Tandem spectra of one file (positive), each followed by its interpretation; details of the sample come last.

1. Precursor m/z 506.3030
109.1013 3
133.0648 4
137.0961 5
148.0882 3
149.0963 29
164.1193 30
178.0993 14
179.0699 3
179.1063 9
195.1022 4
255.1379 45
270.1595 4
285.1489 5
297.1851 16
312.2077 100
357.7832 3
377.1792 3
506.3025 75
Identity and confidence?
By mass alone: 149.0963 C10H13O+. Formula candidates: C28H45NO5P+ (92% of fragment height). Retention time: 5.9 min.

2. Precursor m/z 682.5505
86.0966 100 C5H12N+
95.0855 4 C7H11+
95.8546 4
99.0450 4 C5H7O2+
107.0855 5 C8H11+
118.0865 7 C5H12NO2+
119.0862 5 C9H11+
121.1011 6 C9H13+
175.9349 5
185.1647 9 C10H21N2O+
213.1607 17 C11H21N2O2+
217.1546 62 C10H21N2O3+
399.2585 5 C19H35N4O5+
421.3790 29 C26H49N2O2+
449.3741 22 C27H49N2O3+
464.9709 5
566.4606 8
Which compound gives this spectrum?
Ion C37H72N5O6+, likely [M+NH4]+ of C37H68N4O6; structure open. Retention time: 5.9 min.

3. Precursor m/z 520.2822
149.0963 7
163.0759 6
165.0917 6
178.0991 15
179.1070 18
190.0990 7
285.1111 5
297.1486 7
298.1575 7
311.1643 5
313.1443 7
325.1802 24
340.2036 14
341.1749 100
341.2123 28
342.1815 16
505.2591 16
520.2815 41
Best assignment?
By mass alone: 165.0917 C10H13O2+, 149.0963 C10H13O+. Formula candidates: C28H43NO6P+ (100% of fragment height). Retention time: 6.2 min.

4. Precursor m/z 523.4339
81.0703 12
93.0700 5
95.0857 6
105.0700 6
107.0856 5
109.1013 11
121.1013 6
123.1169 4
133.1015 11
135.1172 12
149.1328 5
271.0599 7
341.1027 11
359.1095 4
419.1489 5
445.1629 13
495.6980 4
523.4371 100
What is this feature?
By mass alone: 149.1328 C11H17+, 135.1172 C10H15+, 133.1015 C10H13+, 123.1169 C9H15+, 121.1013 C9H13+, 109.1013 C8H13+, 107.0856 C8H11+, 105.0700 C8H9+, 95.0857 C7H11+, 93.0700 C7H9+, 81.0703 C6H9+. Retention time: 5.6 min.

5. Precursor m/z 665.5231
81.0696 2
86.0966 100 C5H12N+
107.0867 2
118.0861 3
127.1232 3
153.9367 2
155.1179 4 C8H15N2O+
172.1336 3
185.1654 16 C10H21N2O+
213.1596 10 C11H21N2O2+
217.1551 32 C10H21N2O3+
292.3006 2
325.1710 2
336.2897 3
421.3785 20 C26H49N2O2+
449.3745 21 C27H49N2O3+
466.4003 3
566.4510 2
What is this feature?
Tentative composition C37H69N4O6+. Retention time: 5.9 min.

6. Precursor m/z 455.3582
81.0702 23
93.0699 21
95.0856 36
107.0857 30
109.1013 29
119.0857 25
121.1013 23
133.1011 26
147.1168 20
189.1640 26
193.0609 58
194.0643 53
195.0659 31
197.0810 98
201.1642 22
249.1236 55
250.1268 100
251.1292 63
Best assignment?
By mass alone: 147.1168 C11H15+, 133.1011 C10H13+, 121.1013 C9H13+, 119.0857 C9H11+, 109.1013 C8H13+, 107.0857 C8H11+, 95.0856 C7H11+, 93.0699 C7H9+, 81.0702 C6H9+. Retention time: 5.6 min.

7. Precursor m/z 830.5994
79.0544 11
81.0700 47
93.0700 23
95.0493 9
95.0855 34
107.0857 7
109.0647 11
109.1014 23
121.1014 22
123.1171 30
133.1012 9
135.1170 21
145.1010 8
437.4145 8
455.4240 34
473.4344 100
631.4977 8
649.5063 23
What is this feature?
By mass alone: 145.1010 C11H13+, 135.1170 C10H15+, 133.1012 C10H13+, 123.1171 C9H15+, 121.1014 C9H13+, 109.1014 C8H13+, 109.0647 C7H9O+, 107.0857 C8H11+, 95.0855 C7H11+, 95.0493 C6H7O+, 93.0700 C7H9+, 81.0700 C6H9+, 79.0544 C6H7+. Retention time: 6.1 min.

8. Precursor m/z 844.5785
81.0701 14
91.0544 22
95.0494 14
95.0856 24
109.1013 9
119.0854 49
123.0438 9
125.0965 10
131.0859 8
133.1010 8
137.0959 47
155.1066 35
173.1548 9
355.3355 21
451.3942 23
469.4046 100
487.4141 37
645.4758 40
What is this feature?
By mass alone: 155.1066 C9H15O2+, 133.1010 C10H13+, 131.0859 C10H11+, 125.0965 C8H13O+, 119.0854 C9H11+, 109.1013 C8H13+, 95.0856 C7H11+, 95.0494 C6H7O+, 91.0544 C7H7+, 81.0701 C6H9+. Commonly read as 91.0544 (benzyl or tropylium), though other structures fit. Retention time: 5.7 min.

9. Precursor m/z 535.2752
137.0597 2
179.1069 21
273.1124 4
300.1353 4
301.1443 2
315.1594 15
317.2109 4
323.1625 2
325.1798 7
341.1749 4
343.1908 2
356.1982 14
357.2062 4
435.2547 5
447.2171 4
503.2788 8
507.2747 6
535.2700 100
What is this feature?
Unknown. Retention time: 5.8 min.

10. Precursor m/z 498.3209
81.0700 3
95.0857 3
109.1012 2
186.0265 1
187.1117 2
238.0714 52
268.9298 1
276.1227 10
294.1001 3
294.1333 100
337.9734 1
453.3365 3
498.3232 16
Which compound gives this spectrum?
Formula candidates: C30H44NO5+ (79% of fragment height). Assuming C30H44NO5+: main product ions: 294.1333 C15H20NO5+, 276.1227 C15H18NO4+, 238.0714 C11H12NO5+. Retention time: 5.7 min.

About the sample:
Organism or sample type: Cucumis melo
MS platform: Q Exactive
Material: root
Treatment: Bacillus FZB42
Title: bacterized plants
